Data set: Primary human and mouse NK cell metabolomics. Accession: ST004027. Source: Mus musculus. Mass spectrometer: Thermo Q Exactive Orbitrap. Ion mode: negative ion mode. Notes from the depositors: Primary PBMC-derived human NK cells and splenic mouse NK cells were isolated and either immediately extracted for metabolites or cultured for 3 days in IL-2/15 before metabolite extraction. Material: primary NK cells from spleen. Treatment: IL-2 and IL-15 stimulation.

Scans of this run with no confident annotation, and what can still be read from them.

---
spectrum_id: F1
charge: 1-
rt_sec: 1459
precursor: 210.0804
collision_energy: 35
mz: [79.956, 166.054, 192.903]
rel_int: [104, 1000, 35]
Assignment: Ranked ion formulas (unconfirmed): C7H16NO4S- (74% of fragment height). Top candidate: [M-H]- of C7H17NO4S.

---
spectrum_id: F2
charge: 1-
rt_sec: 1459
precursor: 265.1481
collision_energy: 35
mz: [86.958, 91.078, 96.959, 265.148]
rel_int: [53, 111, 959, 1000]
label: [null, "C4H11O2-", "HO4S-", "C12H25O4S- precursor"]
Assignment: Tentative composition C12H25O4S-.
Candidates for C12H26O4S [M-H]-, with the chance of each: Dodecyl sulfate, CCCCCCCCCCCCOS(=O)(=O)O 30% | something else 70%

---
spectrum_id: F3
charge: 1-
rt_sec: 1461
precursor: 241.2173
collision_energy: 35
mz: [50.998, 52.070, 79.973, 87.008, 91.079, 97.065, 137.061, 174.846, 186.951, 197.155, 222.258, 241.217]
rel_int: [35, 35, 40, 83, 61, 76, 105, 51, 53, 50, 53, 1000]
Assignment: Tentative composition C15H29O2-.

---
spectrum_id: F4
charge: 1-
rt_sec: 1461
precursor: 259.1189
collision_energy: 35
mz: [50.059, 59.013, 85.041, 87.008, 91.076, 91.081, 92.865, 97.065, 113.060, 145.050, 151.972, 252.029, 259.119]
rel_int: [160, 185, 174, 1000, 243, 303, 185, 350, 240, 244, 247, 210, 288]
label: [null, "C2H3O2-", null, "C3H3O3-", "C4H11O2-", null, null, "C6H9O-", "C6H9O2-", "C6H9O4-", null, null, "C12H19O6- precursor"]
Assignment: Tentative composition C12H19O6-. The call may need more than this one scan.

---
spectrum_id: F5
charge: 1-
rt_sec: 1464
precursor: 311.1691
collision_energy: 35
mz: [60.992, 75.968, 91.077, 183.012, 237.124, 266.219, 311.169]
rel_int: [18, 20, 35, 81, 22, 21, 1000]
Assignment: Small ions: 91.077 C4H11O2-. Ranked ion formulas (unconfirmed): C17H27O3S- (58% of fragment height).

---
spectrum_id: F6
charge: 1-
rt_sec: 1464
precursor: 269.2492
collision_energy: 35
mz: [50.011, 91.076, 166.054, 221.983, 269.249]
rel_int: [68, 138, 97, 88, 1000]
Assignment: Tentative composition C17H33O2-.

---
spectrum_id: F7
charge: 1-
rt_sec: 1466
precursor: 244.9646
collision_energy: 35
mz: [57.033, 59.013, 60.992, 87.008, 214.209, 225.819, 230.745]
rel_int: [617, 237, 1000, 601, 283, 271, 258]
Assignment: Ranked ion formulas (unconfirmed): C4H7O8P2- (66% of fragment height).

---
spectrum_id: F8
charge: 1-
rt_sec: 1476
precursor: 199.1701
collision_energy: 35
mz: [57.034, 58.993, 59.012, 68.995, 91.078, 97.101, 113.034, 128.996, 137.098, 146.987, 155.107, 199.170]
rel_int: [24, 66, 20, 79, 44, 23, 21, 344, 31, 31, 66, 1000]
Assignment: Tentative composition C12H23O2-. The call may need more than this one scan. The spectrum may be mixed.

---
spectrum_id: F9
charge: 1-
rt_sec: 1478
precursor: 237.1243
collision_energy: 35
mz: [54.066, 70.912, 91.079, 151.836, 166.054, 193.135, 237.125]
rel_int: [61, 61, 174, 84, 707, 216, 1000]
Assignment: Neutral losses: CO2 to 193.135. Ranked ion formulas (unconfirmed): C12H17N2O3- (52% of fragment height).

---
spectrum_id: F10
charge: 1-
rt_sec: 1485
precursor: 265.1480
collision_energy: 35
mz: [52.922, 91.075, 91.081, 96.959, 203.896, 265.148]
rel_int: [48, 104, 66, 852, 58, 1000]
label: [null, "C4H11O2-", null, "HO4S-", null, "C12H25O4S- precursor"]
Assignment: Tentative composition C12H25O4S-.
Candidates for C12H26O4S [M-H]-, with the chance of each: Dodecyl sulfate, CCCCCCCCCCCCOS(=O)(=O)O 30% | something else 70%

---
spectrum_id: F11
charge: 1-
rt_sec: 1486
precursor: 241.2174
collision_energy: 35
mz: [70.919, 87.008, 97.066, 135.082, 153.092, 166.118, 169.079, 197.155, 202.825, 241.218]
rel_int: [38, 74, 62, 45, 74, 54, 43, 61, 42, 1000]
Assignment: Tentative composition C15H29O2-. The spectrum may be mixed.

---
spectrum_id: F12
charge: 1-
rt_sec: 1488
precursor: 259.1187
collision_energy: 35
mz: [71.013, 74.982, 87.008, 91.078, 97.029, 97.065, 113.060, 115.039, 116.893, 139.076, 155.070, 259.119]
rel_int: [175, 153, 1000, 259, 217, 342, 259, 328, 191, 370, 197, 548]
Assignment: Neutral losses: C6H10O4 to 113.060, C6H10O5 to 97.065. Ranked ion formulas (unconfirmed): C12H19O6- (79% of fragment height). Assuming C12H19O6-: fragment formulas: 139.076 C8H11O2-, 115.039 C5H7O3-, 113.060 C6H9O2-, 97.065 C6H9O-, 97.029 C5H5O2-, 91.078 C4H11O2-, 87.008 C3H3O3-, 71.013 C3H3O2-.

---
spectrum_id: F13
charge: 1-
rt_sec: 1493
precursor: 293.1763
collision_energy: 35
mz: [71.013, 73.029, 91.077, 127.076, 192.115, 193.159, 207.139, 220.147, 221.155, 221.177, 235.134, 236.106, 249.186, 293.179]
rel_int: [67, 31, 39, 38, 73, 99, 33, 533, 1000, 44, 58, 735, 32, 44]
label: ["C3H3O2-", null, null, null, null, "C13H21O-", null, null, "C14H21O2- loss of C3H4O2", null, "C14H19O3- loss of C3H6O", null, null, "C17H25O4- precursor"]
Assignment: Tentatively CC(C)(C)C1=CC(O)(CCC(=O)O)C=C(C(C)(C)C)C1=O or a related isomer (C17H26O4, [M-H]-).
Candidates for C17H26O4 [M-H]-, with the chance of each: CC(C)(C)C1=CC(O)(CCC(=O)O)C=C(C(C)(C)C)C1=O 34% | 2-(3,5-ditert-butyl-4-hydroxyphenoxy)propanoic acid, CC(Oc1cc(C(C)(C)C)c(O)c(C(C)(C)C)c1)C(=O)O 10% | something else 56%

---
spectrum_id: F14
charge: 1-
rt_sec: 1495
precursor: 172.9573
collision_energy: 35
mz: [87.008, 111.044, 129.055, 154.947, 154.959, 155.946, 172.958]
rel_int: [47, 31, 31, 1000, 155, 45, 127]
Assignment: Likely inorganic or metal-containing ion.

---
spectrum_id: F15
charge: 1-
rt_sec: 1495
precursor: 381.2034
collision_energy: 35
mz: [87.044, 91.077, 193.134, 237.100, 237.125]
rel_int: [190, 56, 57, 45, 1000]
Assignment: Small ions: 91.077 C4H11O2-, 87.044 C4H7O2-. Ranked ion formulas (unconfirmed): C19H29N2O6- (88% of fragment height).

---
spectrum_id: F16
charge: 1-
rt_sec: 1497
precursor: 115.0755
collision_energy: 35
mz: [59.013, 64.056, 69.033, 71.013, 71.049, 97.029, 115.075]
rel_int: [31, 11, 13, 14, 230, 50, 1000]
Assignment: Neutral losses: C4H8 to 59.013. Ranked ion formulas (unconfirmed): C6H11O2- (73% of fragment height). Top candidate: [M-H]- of C6H12O2. Assuming C6H11O2-: assigned ions: 71.049 C4H7O-, 71.013 C3H3O2-, 69.033 C4H5O-, 59.013 C2H3O2-. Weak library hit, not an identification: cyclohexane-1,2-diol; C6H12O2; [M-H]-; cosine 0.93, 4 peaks.

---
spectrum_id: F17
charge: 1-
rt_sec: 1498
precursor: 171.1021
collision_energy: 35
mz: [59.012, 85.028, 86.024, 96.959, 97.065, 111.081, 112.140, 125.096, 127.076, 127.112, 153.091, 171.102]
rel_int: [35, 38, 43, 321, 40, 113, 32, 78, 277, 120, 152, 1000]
label: [null, "C4H5O2- loss of C5H10O", null, null, "C6H9O- loss of C3H6O2", "C7H11O- loss of C2H4O2", null, "C8H13O- loss of CH2O2", "C7H11O2- loss of C2H4O", "C8H15O- loss of CO2", "C9H13O2- loss of H2O", "C9H15O3- precursor"]
Assignment: Tentative composition C9H15O3-. This scan alone may not settle the call. The spectrum may be mixed.

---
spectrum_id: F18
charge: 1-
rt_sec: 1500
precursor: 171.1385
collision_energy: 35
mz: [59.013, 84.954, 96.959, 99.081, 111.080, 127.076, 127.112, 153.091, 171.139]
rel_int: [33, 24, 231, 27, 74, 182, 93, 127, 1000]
label: ["C2H3O2-", null, null, "C6H11O- loss of C4H8O", "C7H11O- loss of C3H8O", "C7H11O2- loss of C3H8", "C8H15O- loss of C2H4O", null, "C10H19O2- precursor"]
Assignment: Tentative composition C10H19O2-. The spectrum may be mixed.

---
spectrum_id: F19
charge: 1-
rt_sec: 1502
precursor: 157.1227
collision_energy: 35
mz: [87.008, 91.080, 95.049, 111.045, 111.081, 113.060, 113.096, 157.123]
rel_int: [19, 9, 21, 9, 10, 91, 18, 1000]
label: [null, null, "C6H7O- loss of C3H10O", null, "C7H11O- loss of C2H6O", "C6H9O2- loss of C3H8", "C7H13O- loss of C2H4O", "C9H17O2- precursor"]
Assignment: Tentative composition C9H17O2-. This scan alone may not settle the call.

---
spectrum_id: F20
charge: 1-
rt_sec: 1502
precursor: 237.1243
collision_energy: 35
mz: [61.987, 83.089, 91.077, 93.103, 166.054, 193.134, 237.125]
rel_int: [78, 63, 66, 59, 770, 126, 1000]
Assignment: Neutral losses: CO2 to 193.134. Ranked ion formulas (unconfirmed): C12H17N2O3- (78% of fragment height). Assuming C12H17N2O3-: peaks explained: 193.134 C11H17N2O-, 91.077 C4H11O2-.

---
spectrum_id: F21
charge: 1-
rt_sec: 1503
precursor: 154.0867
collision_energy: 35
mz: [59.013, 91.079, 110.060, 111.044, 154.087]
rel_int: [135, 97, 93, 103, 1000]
label: ["C2H3O2- loss of C6H9N", null, "C6H8NO- loss of C2H4O", null, "C8H12NO2- precursor"]
Assignment: Tentative composition C8H12NO2-.
Candidates for C8H13NO2 [M-H]-, with the chance of each: Arecoline, COC(=O)C1=CCCN(C)C1 11% | something else 89%

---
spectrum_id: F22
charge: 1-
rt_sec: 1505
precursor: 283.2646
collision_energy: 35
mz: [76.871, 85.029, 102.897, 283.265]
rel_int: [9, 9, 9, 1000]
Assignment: Tentative composition C18H35O2-.
